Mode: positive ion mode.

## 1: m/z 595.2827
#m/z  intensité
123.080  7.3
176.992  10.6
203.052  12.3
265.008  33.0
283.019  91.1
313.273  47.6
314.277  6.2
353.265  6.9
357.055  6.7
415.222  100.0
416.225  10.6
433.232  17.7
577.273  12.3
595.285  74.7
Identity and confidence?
Neutral losses: H2O to 577.273, C6H10O5 to 433.232, C6H12O6 to 415.222. Probably LPI 16:0, C25H49O12P, as [M+Na]+. Confidence 0.81. Retention 7.3 min.

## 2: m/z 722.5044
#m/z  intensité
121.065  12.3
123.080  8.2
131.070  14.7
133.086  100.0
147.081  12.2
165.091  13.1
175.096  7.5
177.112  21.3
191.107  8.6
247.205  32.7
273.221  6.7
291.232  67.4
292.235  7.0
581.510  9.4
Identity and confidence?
Main product ions: 291.232 C19H31O2+, 247.205 C17H27O+, 177.112 C8H17O4+, 165.091 C10H13O2+, 133.086 C6H13O3+, 131.070 C6H11O3+. Tentatively CCCCCCCCCc1ccc(OCCOCCOCCOCCOCCOCCOCCOCCOCCOCCOCCO)cc1 or a related isomer (C37H68O12, [M+NH4]+). Class: Phenol ethers. Confidence 0.52. Retention 7.6 min.
Chance of each structure for C37H68O12 [M+NH4]+: CCCCCCCCCc1ccc(OCCOCCOCCOCCOCCOCCOCCOCCOCCOCCOCCO)cc1 0.39; CCCCCCC(C)(C)c1ccc(OCCOCCOCCOCCOCCOCCOCCOCCOCCOCCOCCO)cc1 0.05; CCC(C)CCC(CC)c1ccc(OCCOCCOCCOCCOCCOCCOCCOCCOCCOCCOCCO)cc1 0.05; CCCCCC(C)(CC)c1ccc(OCCOCCOCCOCCOCCOCCOCCOCCOCCOCCOCCO)cc1 0.04; not listed 0.47

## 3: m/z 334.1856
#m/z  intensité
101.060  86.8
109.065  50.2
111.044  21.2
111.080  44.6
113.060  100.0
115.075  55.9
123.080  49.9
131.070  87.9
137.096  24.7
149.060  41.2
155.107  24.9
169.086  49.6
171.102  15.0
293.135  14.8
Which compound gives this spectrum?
C15H28NO7+; most likely C15H24O7 as [M+NH4]+. No structure assigned. Confidence 0.87. Retention 4.4 min.

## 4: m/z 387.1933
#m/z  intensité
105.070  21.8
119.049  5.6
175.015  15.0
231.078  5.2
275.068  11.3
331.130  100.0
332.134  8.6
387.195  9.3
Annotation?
Neutral losses: C4H8 to 331.130. Fragments with one fitting formula: 105.070 C8H9+. Formula candidates: C24H28NaO3+, score 0.21. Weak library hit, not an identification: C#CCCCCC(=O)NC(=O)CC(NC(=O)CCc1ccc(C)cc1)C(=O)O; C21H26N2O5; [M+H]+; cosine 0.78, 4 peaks. Retention 6.4 min.

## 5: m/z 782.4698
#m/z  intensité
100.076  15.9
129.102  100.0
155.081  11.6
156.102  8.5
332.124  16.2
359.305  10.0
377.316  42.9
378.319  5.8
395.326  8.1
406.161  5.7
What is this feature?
Best ion formula, uncertain: C42H64N5O9+. This ion alone may not settle the call. Confidence 0.66. Retention 8.2 min.

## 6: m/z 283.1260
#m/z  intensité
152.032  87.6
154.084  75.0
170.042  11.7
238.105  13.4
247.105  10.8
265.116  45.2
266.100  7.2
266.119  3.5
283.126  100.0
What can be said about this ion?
Neutral losses: H2O to 265.116, 2 H2O to 247.105, CH3NO to 238.105, C5H7NO3 to 154.084. Fragments: 265.116 C11H18N2NaO4+, 238.105 C10H17NNaO4+, 154.084 C6H13NNaO2+, 152.032 C5H7NNaO3+. Tentatively gamma-Glutamylleucine, CC(C)CC(NC(=O)CCC(N)C(=O)O)C(=O)O or a related isomer (C11H20N2O5, [M+Na]+). Class: Carboxylic acids and derivatives. Confidence 0.54. Retention 1.1 min.
Chance of each structure for C11H20N2O5 [M+Na]+: gamma-Glutamylleucine, CC(C)CC(NC(=O)CCC(N)C(=O)O)C(=O)O 0.15; gamma-Glu-Ile, CCC(C)C(NC(=O)CCC(N)C(=O)O)C(=O)O 0.05; not listed 0.80

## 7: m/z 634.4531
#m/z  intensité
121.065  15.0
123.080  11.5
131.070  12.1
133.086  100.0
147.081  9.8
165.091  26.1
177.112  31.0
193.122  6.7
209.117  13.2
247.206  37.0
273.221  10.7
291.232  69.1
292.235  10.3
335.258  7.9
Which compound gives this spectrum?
Fragment formulas: 291.232 C19H31O2+, 133.086 C6H13O3+. [M+NH4]+ of C33H60O10; best candidate, uncertain: Nonoxynol-9, CCCCCCCCCc1ccc(OCCOCCOCCOCCOCCOCCOCCOCCOCCO)cc1. Class: Phenol ethers. Confidence 0.51. Retention 7.7 min.
Chance of each structure for C33H60O10 [M+NH4]+: Nonoxynol-9, CCCCCCCCCc1ccc(OCCOCCOCCOCCOCCOCCOCCOCCOCCO)cc1 0.51; CCC(C)CCC(CC)c1ccc(OCCOCCOCCOCCOCCOCCOCCOCCOCCO)cc1 0.07; CCC(C)CC(C)(CC)c1ccc(OCCOCCOCCOCCOCCOCCOCCOCCOCCO)cc1 0.06; CCCCCCC(C)(C)c1ccc(OCCOCCOCCOCCOCCOCCOCCOCCOCCO)cc1 0.05; not listed 0.31

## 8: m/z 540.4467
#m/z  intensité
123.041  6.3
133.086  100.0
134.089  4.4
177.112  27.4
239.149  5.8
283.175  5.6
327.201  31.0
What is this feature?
Fragment formulas: 327.201 C14H31O8+, 283.175 C12H27O7+, 239.149 C10H23O6+. Tentatively CCCCCCCCCCCCCCOCCOCCOCCOCCOCCOCCOCCO or a related isomer (C28H58O8, [M+NH4]+). Class: Organooxygen compounds. Confidence 0.51. Retention 8.3 min.
Chance of each structure for C28H58O8 [M+NH4]+: CCCCCCCCCCCCCCOCCOCCOCCOCCOCCOCCOCCO 0.51; CCCCCCCCCCCCC(C)OCCOCCOCCOCCOCCOCCOCCO (in silico) 0.03; not listed 0.46

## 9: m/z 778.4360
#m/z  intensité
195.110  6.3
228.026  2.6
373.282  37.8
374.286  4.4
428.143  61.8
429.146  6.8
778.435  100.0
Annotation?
Best ion formula, uncertain: C40H61N5NaO9+. Confidence 0.51. Retention 8.1 min.

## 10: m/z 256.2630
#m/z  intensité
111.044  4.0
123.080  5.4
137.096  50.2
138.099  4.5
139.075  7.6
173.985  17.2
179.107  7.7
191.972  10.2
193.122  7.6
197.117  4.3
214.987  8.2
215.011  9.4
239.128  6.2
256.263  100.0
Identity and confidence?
Unassigned. Retention 8.1 min.

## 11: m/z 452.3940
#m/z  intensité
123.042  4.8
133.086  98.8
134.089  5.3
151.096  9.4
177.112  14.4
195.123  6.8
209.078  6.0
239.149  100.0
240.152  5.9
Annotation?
C24H54NO6+; most likely C24H50O6 as [M+NH4]+. No structure assigned. Confidence 0.75. Retention 8.3 min.
Chance of each structure for C24H50O6 [M+NH4]+: CCCCCCCCCCCCCCOCCOCCOCCOCCOCCO 0.30; CCCCCCCCCCCCC(C)OCCOCCOCCOCCOCCO (in silico) 0.05; not listed 0.65

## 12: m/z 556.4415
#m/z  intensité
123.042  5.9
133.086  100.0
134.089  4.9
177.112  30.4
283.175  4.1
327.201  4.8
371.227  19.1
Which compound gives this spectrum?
Tentatively Octaethylene glycol monododecyl ether, CCCCCCCCCCCCOCCOCCOCCOCCOCCOCCOCCOCCO or a related isomer (C28H58O9, [M+NH4]+). Confidence 0.67. Retention 7.8 min.
Chance of each structure for C28H58O9 [M+NH4]+: Octaethylene glycol monododecyl ether, CCCCCCCCCCCCOCCOCCOCCOCCOCCOCCOCCOCCO 0.67; not listed 0.33

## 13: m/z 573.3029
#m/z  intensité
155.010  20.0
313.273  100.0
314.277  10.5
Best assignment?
Peaks explained: 313.273 C19H37O3+, 155.010 C3H8O5P+. Probably LPI 16:0, C25H49O12P, as [M+H]+. Confidence 0.89. Retention 7.3 min.

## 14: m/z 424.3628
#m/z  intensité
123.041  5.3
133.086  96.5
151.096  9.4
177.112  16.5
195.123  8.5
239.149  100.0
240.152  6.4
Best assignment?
[M+NH4]+ of C22H46O6; probably Laureth-5, CCCCCCCCCCCCOCCOCCOCCOCCOCCO or a near isomer. Class: Organooxygen compounds. Confidence 0.79. Retention 7.8 min.
Chance of each structure for C22H46O6 [M+NH4]+: Laureth-5, CCCCCCCCCCCCOCCOCCOCCOCCOCCO 0.44; CCCCCCCCCCC(C)OCCOCCOCCOCCOCCO 0.17; CCCCCCCCCC(CC)OCCOCCOCCOCCOCCO 0.04; CCCCCCCC(CCCC)OCCOCCOCCOCCOCCO 0.03; not listed 0.32

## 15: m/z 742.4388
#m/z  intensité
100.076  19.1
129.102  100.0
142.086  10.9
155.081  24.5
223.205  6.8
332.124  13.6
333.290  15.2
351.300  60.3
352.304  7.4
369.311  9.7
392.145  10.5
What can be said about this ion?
Main product ions: 351.300 C21H39N2O2+, 155.081 C7H11N2O2+, 129.102 C6H13N2O+, 100.076 C5H10NO+. [M+H]+ of C39H59N5O9; probably Nocardimicin C, CCCCCCCCCCCC(OC(=O)C(CCCCN(O)C(C)=O)NC(=O)c1coc(-c2ccccc2O)n1)C(C)C(=O)NC1CCCCNC1=O or a near isomer. Class: Carboxylic acids and derivatives. Confidence 0.70. Retention 7.9 min.
Chance of each structure for C39H59N5O9 [M+H]+: Nocardimicin C, CCCCCCCCCCCC(OC(=O)C(CCCCN(O)C(C)=O)NC(=O)c1coc(-c2ccccc2O)n1)C(C)C(=O)NC1CCCCNC1=O 0.70; not listed 0.30

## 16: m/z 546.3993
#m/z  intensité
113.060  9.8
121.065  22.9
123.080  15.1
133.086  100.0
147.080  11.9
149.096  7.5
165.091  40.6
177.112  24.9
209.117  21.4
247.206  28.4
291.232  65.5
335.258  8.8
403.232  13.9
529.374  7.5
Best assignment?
Tentatively CCCCCCCCCc1ccc(OCCOCCOCCOCCOCCOCCOCCO)cc1 or a related isomer (C29H52O8, [M+NH4]+). Confidence 0.51. Retention 7.8 min.
Chance of each structure for C29H52O8 [M+NH4]+: CCCCCCCCCc1ccc(OCCOCCOCCOCCOCCOCCOCCO)cc1 0.21; CCCCCCC(C)(C)c1ccc(OCCOCCOCCOCCOCCOCCOCCO)cc1 0.17; not listed 0.62

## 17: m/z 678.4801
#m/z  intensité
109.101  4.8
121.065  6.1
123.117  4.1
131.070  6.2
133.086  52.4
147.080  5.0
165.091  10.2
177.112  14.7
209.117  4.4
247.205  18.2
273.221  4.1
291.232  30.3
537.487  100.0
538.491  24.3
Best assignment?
Fragment formulas: 537.487 C34H65O4+, 291.232 C19H31O2+, 247.205 C17H27O+, 133.086 C6H13O3+. Tentatively CCCCCCCCCc1ccc(OCCOCCOCCOCCOCCOCCOCCOCCOCCOCCO)cc1 or a related isomer (C35H64O11, [M+NH4]+). Confidence 0.52. Retention 7.7 min.
Chance of each structure for C35H64O11 [M+NH4]+: CCCCCCCCCc1ccc(OCCOCCOCCOCCOCCOCCOCCOCCOCCOCCO)cc1 0.20; CCCCCC(C)(CC)c1ccc(OCCOCCOCCOCCOCCOCCOCCOCCOCCOCCO)cc1 0.03; not listed 0.77

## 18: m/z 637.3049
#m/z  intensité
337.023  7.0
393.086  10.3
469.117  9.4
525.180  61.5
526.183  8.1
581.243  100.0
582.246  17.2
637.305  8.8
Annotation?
Neutral losses: C4H8 to 581.243. Assigned ions: 581.243 C29H43O8P2+, 525.180 C25H35O8P2+. Best ion formula, uncertain: C33H51O8P2+. Confidence 0.58. Retention 8.3 min.
Chance of each structure for C33H50O8P2 [M+H]+: CC(C)(C)c1ccc(OP2(=O)OCC3(CO2)COP(=O)(Oc2ccc(C(C)(C)C)cc2C(C)(C)C)OC3)c(C(C)(C)C)c1 0.47; not listed 0.53

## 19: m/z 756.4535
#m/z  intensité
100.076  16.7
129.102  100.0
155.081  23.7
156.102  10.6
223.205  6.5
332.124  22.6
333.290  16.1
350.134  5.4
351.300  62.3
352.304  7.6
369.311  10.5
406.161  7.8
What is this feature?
Assigned ions: 351.300 C21H39N2O2+, 155.081 C7H11N2O2+, 129.102 C6H13N2O+. C40H62N5O9+; most likely C40H61N5O9 as [M+H]+. No structure assigned. Confidence 0.72. Retention 8.1 min.

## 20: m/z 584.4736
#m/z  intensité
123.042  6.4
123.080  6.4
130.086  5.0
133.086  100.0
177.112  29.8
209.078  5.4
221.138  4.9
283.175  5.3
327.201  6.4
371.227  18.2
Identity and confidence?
Best ion formula, uncertain: C30H66NO9+. Class: Organooxygen compounds. Confidence 0.66. Retention 8.2 min.
Chance of each structure for C30H62O9 [M+NH4]+: CCCCCCCCCCCCCCOCCOCCOCCOCCOCCOCCOCCOCCO 0.47; not listed 0.53

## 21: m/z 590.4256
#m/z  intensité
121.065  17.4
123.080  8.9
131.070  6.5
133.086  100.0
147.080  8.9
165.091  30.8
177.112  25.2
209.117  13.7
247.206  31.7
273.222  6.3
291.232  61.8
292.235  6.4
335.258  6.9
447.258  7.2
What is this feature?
Fragments: 291.232 C19H31O2+, 247.206 C17H27O+, 165.091 C10H13O2+. Tentatively CCCCCCCCCc1ccc(OCCOCCOCCOCCOCCOCCOCCOCCO)cc1 or a related isomer (C31H56O9, [M+NH4]+). Confidence 0.52. Retention 7.7 min.
Chance of each structure for C31H56O9 [M+NH4]+: CCCCCCCCCc1ccc(OCCOCCOCCOCCOCCOCCOCCOCCO)cc1 0.32; CCCCCCC(C)(C)c1ccc(OCCOCCOCCOCCOCCOCCOCCOCCO)cc1 0.06; CCC(C)CCC(CC)c1ccc(OCCOCCOCCOCCOCCOCCOCCOCCO)cc1 0.04; CCCCC(CCCC)c1ccc(OCCOCCOCCOCCOCCOCCOCCOCCO)cc1 0.04; CCCCCC(C)(CC)c1ccc(OCCOCCOCCOCCOCCOCCOCCOCCO)cc1 0.03; not listed 0.51

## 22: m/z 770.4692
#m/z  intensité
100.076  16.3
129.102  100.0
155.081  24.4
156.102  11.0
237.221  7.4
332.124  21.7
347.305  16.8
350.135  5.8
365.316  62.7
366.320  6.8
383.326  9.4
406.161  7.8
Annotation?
Peaks explained: 365.316 C22H41N2O2+, 129.102 C6H13N2O+. Tentatively Nocardimicin E, CCCCCCCCCCCCCC(OC(=O)C(CCCCN(O)C(C)=O)NC(=O)c1coc(-c2ccccc2O)n1)C(C)C(=O)NC1CCCCNC1=O or a related isomer (C41H63N5O9, [M+H]+). Confidence 0.50. Retention 8.2 min.
Chance of each structure for C41H63N5O9 [M+H]+: Nocardimicin E, CCCCCCCCCCCCCC(OC(=O)C(CCCCN(O)C(C)=O)NC(=O)c1coc(-c2ccccc2O)n1)C(C)C(=O)NC1CCCCNC1=O 0.50; not listed 0.50

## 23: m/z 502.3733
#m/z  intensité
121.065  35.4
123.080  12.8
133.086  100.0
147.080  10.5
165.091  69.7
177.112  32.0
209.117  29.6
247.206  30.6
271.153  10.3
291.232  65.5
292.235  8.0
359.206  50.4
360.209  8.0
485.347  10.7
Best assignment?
Neutral losses: NH3 to 485.347. Tentatively CCCCCCCCCc1ccc(OCCOCCOCCOCCOCCOCCO)cc1 or a related isomer (C27H48O7, [M+NH4]+). Class: Benzene and substituted derivatives. Confidence 0.51. Retention 7.7 min.
Chance of each structure for C27H48O7 [M+NH4]+: CCCCCCCCCc1ccc(OCCOCCOCCOCCOCCOCCO)cc1 0.37; CCCCCCC(C)(C)c1ccc(OCCOCCOCCOCCOCCOCCO)cc1 0.29; CCC(C)CCC(CC)c1ccc(OCCOCCOCCOCCOCCOCCO)cc1 0.04; not listed 0.30

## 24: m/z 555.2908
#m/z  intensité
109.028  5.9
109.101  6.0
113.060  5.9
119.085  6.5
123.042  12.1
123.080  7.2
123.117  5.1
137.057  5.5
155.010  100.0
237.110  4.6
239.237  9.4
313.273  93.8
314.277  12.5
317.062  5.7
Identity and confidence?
Probably LPI 16:0, C25H49O12P, as [M+H-H2O]+. A better scan would help confirm this. Confidence 0.72. Retention 7.3 min.

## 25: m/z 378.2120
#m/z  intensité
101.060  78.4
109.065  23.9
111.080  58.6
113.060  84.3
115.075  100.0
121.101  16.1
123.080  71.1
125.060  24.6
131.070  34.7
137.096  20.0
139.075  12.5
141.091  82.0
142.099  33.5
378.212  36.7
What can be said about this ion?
Best ion formula, uncertain: C17H32NO8+. Confidence 0.58. Retention 6.4 min.

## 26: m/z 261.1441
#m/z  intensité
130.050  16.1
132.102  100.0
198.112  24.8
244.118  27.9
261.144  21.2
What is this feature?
Neutral losses: NH3 to 244.118, C5H7NO3 to 132.102. Main product ions: 244.118 C11H18NO5+, 198.112 C10H16NO3+, 132.102 C6H14NO2+, 130.050 C5H8NO3+. Tentatively gamma-Glutamylleucine, CC(C)CC(NC(=O)CCC(N)C(=O)O)C(=O)O or a related isomer (C11H20N2O5, [M+H]+). Class: Carboxylic acids and derivatives. Confidence 0.67. Retention 1.2 min.
Chance of each structure for C11H20N2O5 [M+H]+: gamma-Glutamylleucine, CC(C)CC(NC(=O)CCC(N)C(=O)O)C(=O)O 0.67; gamma-Glu-Ile, CCC(C)C(NC(=O)CCC(N)C(=O)O)C(=O)O 0.09; not listed 0.24

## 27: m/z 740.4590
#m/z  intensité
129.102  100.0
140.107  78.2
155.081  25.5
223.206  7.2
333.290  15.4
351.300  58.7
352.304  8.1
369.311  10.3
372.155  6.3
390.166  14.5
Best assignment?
Best ion formula, uncertain: C40H62N5O8+. This ion alone may not settle the call. Confidence 0.66. Retention 8.1 min.

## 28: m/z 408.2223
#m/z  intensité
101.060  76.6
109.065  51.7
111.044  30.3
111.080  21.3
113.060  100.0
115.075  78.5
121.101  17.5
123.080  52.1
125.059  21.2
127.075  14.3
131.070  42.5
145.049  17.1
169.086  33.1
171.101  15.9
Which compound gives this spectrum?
C18H34NO9+; most likely C18H30O9 as [M+NH4]+. No structure assigned. Confidence 0.76. Retention 4.7 min.

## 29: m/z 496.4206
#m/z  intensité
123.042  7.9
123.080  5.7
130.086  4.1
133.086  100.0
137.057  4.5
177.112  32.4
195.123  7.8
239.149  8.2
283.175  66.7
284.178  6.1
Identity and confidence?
Tentatively 3,6,9,12,15,18-Hexaoxadotriacontan-1-ol, CCCCCCCCCCCCCCOCCOCCOCCOCCOCCOCCO or a related isomer (C26H54O7, [M+NH4]+). Class: Organooxygen compounds. Confidence 0.50. Retention 8.3 min.
Chance of each structure for C26H54O7 [M+NH4]+: 3,6,9,12,15,18-Hexaoxadotriacontan-1-ol, CCCCCCCCCCCCCCOCCOCCOCCOCCOCCOCCO 0.43; CCCCCCCCCCCCC(C)OCCOCCOCCOCCOCCOCCO (in silico) 0.07; not listed 0.50

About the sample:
Species: Streptomyces sp.
Mass spectrometer: Q Exactive
Sample metadata: medium: ISP-2 agar; extract: methanol; material: culture extract; method: C18 reversed phase, positive mode DDA, Q Exactive; time: 14 days
Title: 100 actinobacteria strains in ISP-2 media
